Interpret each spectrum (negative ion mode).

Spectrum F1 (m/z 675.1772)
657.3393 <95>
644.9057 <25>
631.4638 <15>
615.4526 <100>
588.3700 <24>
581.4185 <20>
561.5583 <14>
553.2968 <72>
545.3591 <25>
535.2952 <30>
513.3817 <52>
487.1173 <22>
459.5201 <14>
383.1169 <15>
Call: Tentative composition C28H35O19-. Much of the strong signal is not assigned to this ion. Elutes at 43.9 min. Collision energy 35.

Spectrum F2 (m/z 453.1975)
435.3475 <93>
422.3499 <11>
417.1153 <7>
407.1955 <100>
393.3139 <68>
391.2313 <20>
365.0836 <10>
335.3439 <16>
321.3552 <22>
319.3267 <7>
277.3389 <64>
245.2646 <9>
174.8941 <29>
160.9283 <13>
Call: Tentative composition C19H33O12-. Much of the strong signal is not assigned to this ion. Elutes at 44.0 min. Collision energy 35.

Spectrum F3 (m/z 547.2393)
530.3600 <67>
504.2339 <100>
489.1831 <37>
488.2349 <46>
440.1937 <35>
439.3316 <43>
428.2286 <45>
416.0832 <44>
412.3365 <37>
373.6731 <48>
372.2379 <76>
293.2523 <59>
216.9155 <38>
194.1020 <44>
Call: Tentative composition C25H39O13-. A better scan would help confirm this. Much of the strong signal is not assigned to this ion. Elutes at 43.5 min. Collision energy 35.

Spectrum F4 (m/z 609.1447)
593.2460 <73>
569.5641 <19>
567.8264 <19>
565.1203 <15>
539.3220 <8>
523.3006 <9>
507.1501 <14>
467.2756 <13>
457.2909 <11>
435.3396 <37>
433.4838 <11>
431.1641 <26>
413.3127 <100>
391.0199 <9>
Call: Tentative composition C27H29O16-. Much of the strong signal is not assigned to this ion. Elutes at 45.6 min. Collision energy 35.

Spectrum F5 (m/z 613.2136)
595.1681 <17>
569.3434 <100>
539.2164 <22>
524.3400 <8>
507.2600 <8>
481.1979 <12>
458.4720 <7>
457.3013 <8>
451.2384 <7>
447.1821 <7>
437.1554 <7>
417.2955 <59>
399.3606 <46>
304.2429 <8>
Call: Tentative composition C28H37O15-. Much of the strong signal is not assigned to this ion. Elutes at 43.6 min. Collision energy 35.

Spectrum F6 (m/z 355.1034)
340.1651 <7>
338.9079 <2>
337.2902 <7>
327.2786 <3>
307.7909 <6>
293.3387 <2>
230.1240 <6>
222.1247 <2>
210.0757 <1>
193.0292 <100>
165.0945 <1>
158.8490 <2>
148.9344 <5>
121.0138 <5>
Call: Tentative formulas, best first: C16H19O9- (30% of fragment height). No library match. Elutes at 43.4 min. Collision energy 35.

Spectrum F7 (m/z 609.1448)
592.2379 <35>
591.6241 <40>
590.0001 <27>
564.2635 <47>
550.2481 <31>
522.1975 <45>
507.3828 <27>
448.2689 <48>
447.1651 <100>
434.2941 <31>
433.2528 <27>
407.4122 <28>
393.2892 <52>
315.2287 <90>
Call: Tentative composition C27H29O16-. Much of the strong signal is not assigned to this ion. Elutes at 45.3 min. Collision energy 35.

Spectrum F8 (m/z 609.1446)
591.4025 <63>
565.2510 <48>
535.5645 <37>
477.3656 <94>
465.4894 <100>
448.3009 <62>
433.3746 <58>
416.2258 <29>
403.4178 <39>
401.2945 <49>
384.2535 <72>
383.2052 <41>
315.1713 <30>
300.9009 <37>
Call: Tentative composition C27H29O16-. Much of the strong signal is not assigned to this ion. Elutes at 45.4 min. Collision energy 35.

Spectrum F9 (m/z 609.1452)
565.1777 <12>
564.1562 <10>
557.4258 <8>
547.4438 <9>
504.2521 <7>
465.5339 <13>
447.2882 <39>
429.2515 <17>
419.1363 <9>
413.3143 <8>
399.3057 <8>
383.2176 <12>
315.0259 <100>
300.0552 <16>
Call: Tentative composition C27H29O16-. A better scan would help confirm this. Much of the strong signal is not assigned to this ion. Elutes at 45.3 min. Collision energy 35.

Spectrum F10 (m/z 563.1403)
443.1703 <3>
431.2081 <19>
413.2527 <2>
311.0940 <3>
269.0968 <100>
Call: Tentative composition C26H27O14-. A better scan would help confirm this. Elutes at 45.3 min. Collision energy 35.
Peaks:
m/z 269.0968 C20H13O-
Chance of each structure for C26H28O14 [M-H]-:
Apiin, O=c1cc(-c2ccc(O)cc2)oc2cc(OC3OC(CO)C(O)C(O)C3OC3OCC(O)(CO)C3O)cc(O)c12 (0.21)
O=c1cc(-c2ccc(O)cc2)oc2cc(OC3OC(CO)C(OC4OCC(O)(CO)C4O)C(O)C3O)cc(O)c12 (0.04)
O=c1cc(-c2ccc(OC3OC(CO)C(OC4OC(CO)C(O)C4O)C(O)C3O)cc2)oc2cc(O)cc(O)c12 (0.03)
O=c1cc(-c2ccc(O)cc2)oc2cc(OC3OC(CO)C(O)C(O)C3OC3OCC(O)C(O)C3O)cc(O)c12 (0.03)
lucidin 3-O-beta-primveroside, O=C1c2ccccc2C(=O)c2c1cc(OC1OC(COC3OCC(O)C(O)C3O)C(O)C(O)C1O)c(CO)c2O (0.03)
not listed (0.66)

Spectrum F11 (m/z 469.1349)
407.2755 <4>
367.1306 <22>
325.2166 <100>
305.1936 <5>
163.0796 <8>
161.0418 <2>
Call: No confident formula. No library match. Elutes at 44.8 min. Collision energy 35.

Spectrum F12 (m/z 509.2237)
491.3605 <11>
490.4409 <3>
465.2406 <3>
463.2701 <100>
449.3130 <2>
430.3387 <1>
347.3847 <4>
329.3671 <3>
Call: Tentative composition C22H37O13-. A better scan would help confirm this. Much of the strong signal is not assigned to this ion. Elutes at 43.8 min. Collision energy 35.

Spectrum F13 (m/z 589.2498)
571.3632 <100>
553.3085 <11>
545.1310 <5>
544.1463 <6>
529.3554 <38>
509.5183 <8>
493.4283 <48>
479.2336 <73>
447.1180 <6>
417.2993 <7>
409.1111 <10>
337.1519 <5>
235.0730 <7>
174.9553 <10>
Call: Tentative composition C27H41O14-. Much of the strong signal is not assigned to this ion. Elutes at 44.4 min. Collision energy 35.

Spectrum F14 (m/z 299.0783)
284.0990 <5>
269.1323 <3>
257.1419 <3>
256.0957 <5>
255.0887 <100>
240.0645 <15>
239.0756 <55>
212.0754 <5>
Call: Tentative composition C14H11N4O4-. Elutes at 43.7 min. Collision energy 35.
Peaks:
m/z 240.0645 C12H8N4O2-•
m/z 255.0887 C13H11N4O2-

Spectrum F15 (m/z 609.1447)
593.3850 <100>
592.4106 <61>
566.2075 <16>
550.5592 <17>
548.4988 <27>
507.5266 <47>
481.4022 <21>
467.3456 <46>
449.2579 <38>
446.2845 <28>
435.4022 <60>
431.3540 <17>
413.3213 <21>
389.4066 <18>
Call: Tentative composition C27H29O16-. Much of the strong signal is not assigned to this ion. Elutes at 45.5 min. Collision energy 35.

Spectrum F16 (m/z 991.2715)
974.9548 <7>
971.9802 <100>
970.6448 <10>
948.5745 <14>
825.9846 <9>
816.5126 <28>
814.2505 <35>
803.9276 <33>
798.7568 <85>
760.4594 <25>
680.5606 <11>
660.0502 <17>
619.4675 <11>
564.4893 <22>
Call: Ion C45H51O25-, likely [M+CH3COO]- of C43H48O23; structure open. Much of the strong signal is not assigned to this ion. Elutes at 45.6 min. Collision energy 35.

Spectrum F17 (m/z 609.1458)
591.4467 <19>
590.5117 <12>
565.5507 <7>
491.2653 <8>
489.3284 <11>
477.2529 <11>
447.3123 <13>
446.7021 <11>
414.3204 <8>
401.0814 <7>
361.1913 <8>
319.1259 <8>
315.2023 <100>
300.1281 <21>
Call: Tentative composition C27H29O16-. A better scan would help confirm this. Much of the strong signal is not assigned to this ion. Elutes at 45.2 min. Collision energy 35.

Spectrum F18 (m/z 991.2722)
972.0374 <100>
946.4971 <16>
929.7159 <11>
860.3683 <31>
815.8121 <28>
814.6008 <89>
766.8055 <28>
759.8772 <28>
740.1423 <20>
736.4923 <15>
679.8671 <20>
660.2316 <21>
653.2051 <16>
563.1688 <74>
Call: Ion C45H51O25-, likely [M+CH3COO]- of C43H48O23; structure open. Much of the strong signal is not assigned to this ion. Elutes at 45.5 min. Collision energy 35.

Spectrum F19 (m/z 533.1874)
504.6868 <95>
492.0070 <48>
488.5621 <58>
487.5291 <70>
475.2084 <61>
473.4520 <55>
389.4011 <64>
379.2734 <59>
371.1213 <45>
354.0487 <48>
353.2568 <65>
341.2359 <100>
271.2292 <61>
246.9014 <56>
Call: Tentative composition C23H33O14-. Much of the strong signal is not assigned to this ion. Elutes at 44.1 min. Collision energy 35.

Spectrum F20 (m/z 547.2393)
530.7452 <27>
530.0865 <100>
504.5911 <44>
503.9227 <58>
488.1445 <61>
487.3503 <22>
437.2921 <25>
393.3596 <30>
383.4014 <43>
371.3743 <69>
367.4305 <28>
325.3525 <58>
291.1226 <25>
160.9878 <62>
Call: Tentative composition C25H39O13-. A better scan would help confirm this. Much of the strong signal is not assigned to this ion. Elutes at 43.5 min. Collision energy 35.

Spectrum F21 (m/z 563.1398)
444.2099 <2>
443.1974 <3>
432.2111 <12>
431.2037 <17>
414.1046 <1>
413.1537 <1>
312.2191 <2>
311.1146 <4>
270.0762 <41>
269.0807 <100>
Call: Tentative composition C26H27O14-. A better scan would help confirm this. Elutes at 45.4 min. Collision energy 35.

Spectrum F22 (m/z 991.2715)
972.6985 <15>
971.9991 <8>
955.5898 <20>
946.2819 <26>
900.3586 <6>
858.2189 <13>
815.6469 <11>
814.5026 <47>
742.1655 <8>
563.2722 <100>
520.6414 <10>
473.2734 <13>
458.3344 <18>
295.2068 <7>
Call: Tentative composition C45H51O25-. A better scan would help confirm this. Elutes at 45.6 min. Collision energy 35.

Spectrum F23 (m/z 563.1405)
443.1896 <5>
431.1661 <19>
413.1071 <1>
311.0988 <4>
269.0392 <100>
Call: Tentative composition C26H27O14-. A better scan would help confirm this. Elutes at 45.3 min. Collision energy 35.
Chance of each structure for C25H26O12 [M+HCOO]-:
6'-Malonyl-3-Glu Medicarpin (NMR), COc1ccc2c(c1)OC1c3ccc(OC4OC(COC(=O)CC(=O)O)C(O)C(O)C4O)cc3OCC21 (0.20)
not listed (0.80)

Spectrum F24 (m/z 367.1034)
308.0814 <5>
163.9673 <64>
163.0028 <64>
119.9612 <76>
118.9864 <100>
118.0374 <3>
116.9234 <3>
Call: Tentative composition C17H19O9-. A better scan would help confirm this. Much of the strong signal is not assigned to this ion. Elutes at 45.1 min. Collision energy 35.

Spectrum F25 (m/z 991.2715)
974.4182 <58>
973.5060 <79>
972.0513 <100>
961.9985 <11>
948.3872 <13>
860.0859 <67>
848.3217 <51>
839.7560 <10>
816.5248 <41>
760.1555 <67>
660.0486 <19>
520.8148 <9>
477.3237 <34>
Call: Ion C45H51O25-, likely [M+CH3COO]- of C43H48O23; structure open. Much of the strong signal is not assigned to this ion. Elutes at 45.6 min. Collision energy 35.

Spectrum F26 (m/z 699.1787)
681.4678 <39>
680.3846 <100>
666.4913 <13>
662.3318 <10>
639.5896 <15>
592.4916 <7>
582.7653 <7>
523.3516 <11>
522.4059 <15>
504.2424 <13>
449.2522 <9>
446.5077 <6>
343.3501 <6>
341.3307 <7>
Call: Tentative composition C30H35O19-. Much of the strong signal is not assigned to this ion. Elutes at 43.6 min. Collision energy 35.

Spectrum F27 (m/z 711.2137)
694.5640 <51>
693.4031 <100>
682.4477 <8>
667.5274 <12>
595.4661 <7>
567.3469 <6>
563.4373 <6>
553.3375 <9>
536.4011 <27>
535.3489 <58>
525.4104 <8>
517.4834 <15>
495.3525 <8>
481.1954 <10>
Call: Tentative composition C32H39O18-. Much of the strong signal is not assigned to this ion. Elutes at 43.4 min. Collision energy 35.

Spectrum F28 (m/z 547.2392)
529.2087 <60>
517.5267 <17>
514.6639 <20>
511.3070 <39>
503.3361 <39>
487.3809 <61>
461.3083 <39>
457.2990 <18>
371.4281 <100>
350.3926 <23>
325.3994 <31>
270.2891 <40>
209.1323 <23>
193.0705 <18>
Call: Tentative composition C25H39O13-. A better scan would help confirm this. Much of the strong signal is not assigned to this ion. Elutes at 43.4 min. Collision energy 35.

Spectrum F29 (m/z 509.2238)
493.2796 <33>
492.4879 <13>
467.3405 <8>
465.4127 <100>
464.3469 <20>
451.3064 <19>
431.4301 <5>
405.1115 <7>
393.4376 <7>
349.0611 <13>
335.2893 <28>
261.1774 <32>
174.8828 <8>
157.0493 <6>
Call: Tentative composition C22H37O13-. A better scan would help confirm this. Much of the strong signal is not assigned to this ion. Elutes at 43.9 min. Collision energy 35.

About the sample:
Listed for the study as a whole: Petroselinum crispum, blank sample
Acquired on: LTQ-FT (Thermo Fisher Scientific)
Sample: treatment: cultivation shelf grown; cultivar: Paramount; tissue: shoot
Data set: LC-MS analysis of parsley
Accession: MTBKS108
